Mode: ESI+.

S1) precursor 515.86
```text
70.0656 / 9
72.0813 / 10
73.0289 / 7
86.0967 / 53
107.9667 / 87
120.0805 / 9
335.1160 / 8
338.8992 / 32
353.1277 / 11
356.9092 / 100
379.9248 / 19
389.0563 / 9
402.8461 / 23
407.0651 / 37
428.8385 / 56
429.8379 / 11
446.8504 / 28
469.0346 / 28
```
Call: Fragments with one fitting formula: 120.0805 C8H10N+, 86.0967 C5H12N+, 73.0289 C3H5O2+, 72.0813 C4H10N+, 70.0656 C4H8N+. Formula: undetermined. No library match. Observed at 12.1 min.

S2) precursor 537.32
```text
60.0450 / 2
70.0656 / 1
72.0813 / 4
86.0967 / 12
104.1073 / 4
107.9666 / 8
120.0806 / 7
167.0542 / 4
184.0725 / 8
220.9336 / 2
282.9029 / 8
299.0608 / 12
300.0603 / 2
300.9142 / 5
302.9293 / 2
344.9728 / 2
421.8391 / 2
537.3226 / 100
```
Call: Fragments with one fitting formula: 120.0806 C8H10N+, 104.1073 C5H14NO+, 86.0967 C5H12N+, 72.0813 C4H10N+, 70.0656 C4H8N+, 60.0450 C2H6NO+. Formula: undetermined. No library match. Observed at 11.9 min.

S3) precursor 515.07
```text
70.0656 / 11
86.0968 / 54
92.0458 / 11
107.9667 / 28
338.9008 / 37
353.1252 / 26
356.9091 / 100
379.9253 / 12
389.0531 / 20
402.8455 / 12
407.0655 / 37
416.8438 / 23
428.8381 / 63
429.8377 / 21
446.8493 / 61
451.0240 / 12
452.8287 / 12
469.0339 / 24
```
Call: Likely inorganic or metal-containing ion. A better scan would help confirm this. Observed at 12.1 min.

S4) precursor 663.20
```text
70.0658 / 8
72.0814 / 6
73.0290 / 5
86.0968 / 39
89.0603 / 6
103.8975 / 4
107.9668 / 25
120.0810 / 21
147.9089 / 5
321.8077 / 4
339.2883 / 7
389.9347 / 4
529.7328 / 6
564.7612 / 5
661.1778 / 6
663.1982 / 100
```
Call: Fragments with one fitting formula: 120.0810 C8H10N+, 89.0603 C4H9O2+, 86.0968 C5H12N+, 73.0290 C3H5O2+, 72.0814 C4H10N+, 70.0658 C4H8N+. Formula: undetermined. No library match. Observed at 12.3 min.

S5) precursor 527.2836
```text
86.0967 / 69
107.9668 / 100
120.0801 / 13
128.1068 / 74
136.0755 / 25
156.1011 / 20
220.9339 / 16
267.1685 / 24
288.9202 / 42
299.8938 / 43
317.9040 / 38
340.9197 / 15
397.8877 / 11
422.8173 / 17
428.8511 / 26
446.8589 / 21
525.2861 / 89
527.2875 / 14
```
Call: Fragments with one fitting formula: 86.0967 C5H12N+. Formula: undetermined. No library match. Observed at 12.3 min.

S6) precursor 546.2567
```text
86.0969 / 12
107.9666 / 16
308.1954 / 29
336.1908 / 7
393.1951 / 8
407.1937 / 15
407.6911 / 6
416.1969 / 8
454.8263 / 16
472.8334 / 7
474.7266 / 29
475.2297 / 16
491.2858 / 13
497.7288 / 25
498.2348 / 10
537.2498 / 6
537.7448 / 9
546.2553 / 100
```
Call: Fragments with one fitting formula: 86.0969 C5H12N+. Formula: undetermined. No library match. Observed at 12.3 min.

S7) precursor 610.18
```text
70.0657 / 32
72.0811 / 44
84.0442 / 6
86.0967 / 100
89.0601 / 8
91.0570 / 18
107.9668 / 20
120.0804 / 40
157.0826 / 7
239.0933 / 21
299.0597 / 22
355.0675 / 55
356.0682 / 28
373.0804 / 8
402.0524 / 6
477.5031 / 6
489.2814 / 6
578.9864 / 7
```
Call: Likely siloxane background ion. A better scan would help confirm this. Observed at 11.4 min.

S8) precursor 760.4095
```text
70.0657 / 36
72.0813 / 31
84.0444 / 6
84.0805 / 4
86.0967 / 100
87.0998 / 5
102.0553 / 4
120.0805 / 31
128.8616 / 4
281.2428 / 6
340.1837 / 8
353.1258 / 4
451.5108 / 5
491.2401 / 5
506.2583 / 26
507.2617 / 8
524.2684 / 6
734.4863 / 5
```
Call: Fragments with one fitting formula: 120.0805 C8H10N+, 86.0967 C5H12N+, 84.0444 C4H6NO+, 72.0813 C4H10N+, 70.0657 C4H8N+. Formula: undetermined. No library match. Observed at 11.4 min.

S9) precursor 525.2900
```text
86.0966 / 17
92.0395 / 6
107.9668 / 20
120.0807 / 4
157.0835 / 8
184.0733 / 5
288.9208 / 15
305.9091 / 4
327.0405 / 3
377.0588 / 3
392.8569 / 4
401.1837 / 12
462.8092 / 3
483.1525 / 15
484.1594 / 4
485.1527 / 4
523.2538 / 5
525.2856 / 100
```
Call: Fragments with one fitting formula: 120.0807 C8H10N+, 86.0966 C5H12N+. Formula: undetermined. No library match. Observed at 12.1 min.

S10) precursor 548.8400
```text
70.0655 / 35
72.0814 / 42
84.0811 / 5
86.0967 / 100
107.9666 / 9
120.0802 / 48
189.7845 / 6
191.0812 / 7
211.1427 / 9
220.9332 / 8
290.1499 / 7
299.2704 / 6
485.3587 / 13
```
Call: Likely inorganic or metal-containing ion. A better scan would help confirm this. Observed at 11.4 min.

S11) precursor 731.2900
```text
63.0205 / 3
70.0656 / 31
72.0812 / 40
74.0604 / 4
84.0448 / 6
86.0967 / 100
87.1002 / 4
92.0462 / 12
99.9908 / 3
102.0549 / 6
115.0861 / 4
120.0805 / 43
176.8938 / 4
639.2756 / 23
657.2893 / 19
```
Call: Fragments with one fitting formula: 120.0805 C8H10N+, 102.0549 C4H8NO2+, 86.0967 C5H12N+, 84.0448 C4H6NO+, 72.0812 C4H10N+, 70.0656 C4H8N+. Formula: undetermined. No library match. Observed at 11.3 min.

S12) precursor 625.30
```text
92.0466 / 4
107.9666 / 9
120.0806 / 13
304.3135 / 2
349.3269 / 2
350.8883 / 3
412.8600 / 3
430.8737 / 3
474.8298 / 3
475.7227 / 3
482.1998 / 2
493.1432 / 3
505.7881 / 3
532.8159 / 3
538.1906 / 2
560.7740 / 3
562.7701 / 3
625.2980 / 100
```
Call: Fragments with one fitting formula: 120.0806 C8H10N+. Formula: undetermined. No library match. Observed at 12.0 min.

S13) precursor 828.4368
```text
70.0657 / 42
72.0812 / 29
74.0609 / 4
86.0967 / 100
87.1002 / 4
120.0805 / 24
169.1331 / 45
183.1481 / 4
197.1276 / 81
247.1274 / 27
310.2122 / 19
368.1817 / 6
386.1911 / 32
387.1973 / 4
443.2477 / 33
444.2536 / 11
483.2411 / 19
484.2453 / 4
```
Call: Fragments with one fitting formula: 120.0805 C8H10N+, 86.0967 C5H12N+, 72.0812 C4H10N+, 70.0657 C4H8N+. Formula: undetermined. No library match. Observed at 11.2 min.

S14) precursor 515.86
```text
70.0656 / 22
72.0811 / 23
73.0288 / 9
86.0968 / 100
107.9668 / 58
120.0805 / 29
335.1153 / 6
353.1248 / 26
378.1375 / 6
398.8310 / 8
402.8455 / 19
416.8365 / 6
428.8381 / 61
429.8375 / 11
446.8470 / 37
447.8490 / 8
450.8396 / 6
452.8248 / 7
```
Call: Likely inorganic or metal-containing ion. A better scan would help confirm this. Observed at 11.5 min.

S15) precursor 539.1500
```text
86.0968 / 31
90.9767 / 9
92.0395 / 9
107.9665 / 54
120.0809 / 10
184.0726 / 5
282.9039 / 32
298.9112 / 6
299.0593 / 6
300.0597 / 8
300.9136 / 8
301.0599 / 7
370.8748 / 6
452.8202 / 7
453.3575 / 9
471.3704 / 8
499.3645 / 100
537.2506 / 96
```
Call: Fragments with one fitting formula: 120.0809 C8H10N+, 86.0968 C5H12N+. Formula: undetermined. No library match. Observed at 12.4 min.

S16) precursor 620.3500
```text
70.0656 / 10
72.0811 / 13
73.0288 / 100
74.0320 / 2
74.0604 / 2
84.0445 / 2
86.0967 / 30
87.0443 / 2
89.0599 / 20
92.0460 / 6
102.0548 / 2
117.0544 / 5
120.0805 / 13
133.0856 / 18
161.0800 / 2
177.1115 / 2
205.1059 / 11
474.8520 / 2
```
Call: Fragments with one fitting formula: 120.0805 C8H10N+, 89.0599 C4H9O2+, 86.0967 C5H12N+, 73.0288 C3H5O2+, 72.0811 C4H10N+, 70.0656 C4H8N+. Formula: undetermined. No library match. Observed at 11.1 min.

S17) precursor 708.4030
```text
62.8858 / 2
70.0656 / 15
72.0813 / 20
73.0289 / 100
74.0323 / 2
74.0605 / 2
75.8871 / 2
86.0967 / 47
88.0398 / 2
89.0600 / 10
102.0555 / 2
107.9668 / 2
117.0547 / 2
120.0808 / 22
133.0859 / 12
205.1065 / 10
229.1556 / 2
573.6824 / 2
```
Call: Fragments with one fitting formula: 120.0808 C8H10N+, 89.0600 C4H9O2+, 86.0967 C5H12N+, 73.0289 C3H5O2+, 72.0813 C4H10N+, 70.0656 C4H8N+. Formula: undetermined. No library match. Observed at 11.2 min.

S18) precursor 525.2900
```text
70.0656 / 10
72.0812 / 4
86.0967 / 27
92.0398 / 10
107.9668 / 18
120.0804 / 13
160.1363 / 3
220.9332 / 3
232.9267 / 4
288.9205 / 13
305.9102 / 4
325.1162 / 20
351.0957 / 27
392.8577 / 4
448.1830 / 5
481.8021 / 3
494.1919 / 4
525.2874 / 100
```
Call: Fragments with one fitting formula: 120.0804 C8H10N+, 86.0967 C5H12N+, 72.0812 C4H10N+, 70.0656 C4H8N+. Formula: undetermined. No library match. Observed at 11.7 min.

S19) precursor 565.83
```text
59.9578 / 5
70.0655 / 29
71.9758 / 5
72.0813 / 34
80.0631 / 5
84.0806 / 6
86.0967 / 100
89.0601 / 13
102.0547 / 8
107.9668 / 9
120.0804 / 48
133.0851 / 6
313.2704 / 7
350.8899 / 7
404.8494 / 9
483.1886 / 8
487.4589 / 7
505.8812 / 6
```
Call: Likely inorganic or metal-containing ion. A better scan would help confirm this. Observed at 11.4 min.

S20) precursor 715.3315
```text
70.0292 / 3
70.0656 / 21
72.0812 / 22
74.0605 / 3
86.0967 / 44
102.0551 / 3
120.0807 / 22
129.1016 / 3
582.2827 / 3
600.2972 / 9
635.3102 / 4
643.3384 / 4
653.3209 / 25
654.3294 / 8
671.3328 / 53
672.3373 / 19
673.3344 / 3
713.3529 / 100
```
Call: Fragments with one fitting formula: 120.0807 C8H10N+, 86.0967 C5H12N+, 72.0812 C4H10N+, 70.0656 C4H8N+. Formula: undetermined. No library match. Observed at 11.2 min.

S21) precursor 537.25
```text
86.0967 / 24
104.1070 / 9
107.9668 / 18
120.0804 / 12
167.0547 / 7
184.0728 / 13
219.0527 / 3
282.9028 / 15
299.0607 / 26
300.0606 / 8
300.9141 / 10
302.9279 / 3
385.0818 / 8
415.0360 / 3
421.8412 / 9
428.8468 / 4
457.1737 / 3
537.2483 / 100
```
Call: Fragments with one fitting formula: 120.0804 C8H10N+, 104.1070 C5H14NO+, 86.0967 C5H12N+. Formula: undetermined. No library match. Observed at 12.0 min.

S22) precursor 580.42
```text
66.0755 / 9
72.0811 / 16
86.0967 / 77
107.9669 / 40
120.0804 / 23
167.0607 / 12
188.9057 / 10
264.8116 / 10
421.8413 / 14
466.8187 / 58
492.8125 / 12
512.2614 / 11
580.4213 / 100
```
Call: Fragments with one fitting formula: 120.0804 C8H10N+, 86.0967 C5H12N+, 72.0811 C4H10N+. Formula: undetermined. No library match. Observed at 12.6 min.

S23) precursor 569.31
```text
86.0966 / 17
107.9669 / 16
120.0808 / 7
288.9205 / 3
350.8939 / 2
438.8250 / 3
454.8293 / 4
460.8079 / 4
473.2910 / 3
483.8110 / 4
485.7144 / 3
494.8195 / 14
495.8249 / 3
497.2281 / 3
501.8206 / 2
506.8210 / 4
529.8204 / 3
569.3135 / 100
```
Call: Fragments with one fitting formula: 120.0808 C8H10N+, 86.0966 C5H12N+. Formula: undetermined. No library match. Observed at 12.2 min.

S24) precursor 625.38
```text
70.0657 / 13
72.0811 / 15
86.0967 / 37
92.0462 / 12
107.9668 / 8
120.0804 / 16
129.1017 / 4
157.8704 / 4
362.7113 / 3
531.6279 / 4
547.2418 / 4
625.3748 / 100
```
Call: Fragments with one fitting formula: 120.0804 C8H10N+, 86.0967 C5H12N+, 72.0811 C4H10N+, 70.0657 C4H8N+. Formula: undetermined. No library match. Observed at 12.0 min.

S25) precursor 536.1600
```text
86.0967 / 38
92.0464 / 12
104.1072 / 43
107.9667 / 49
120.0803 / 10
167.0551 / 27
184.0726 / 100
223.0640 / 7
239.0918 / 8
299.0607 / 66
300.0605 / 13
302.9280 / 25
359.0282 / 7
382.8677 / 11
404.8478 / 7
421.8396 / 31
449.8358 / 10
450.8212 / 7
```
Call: Fragments with one fitting formula: 104.1072 C5H14NO+, 86.0967 C5H12N+. Formula: undetermined. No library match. Observed at 12.6 min.

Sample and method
Organism or sample type: Nostoc punctiforme
MS platform: Q Exactive
Preparation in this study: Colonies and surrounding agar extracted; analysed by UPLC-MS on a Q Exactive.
Run details: extract: agar surrounding colonies; genotype: wild type; strain: ATCC 29133 (PCC 73102)
Study: Nostoc punctiforme ATCC 29133
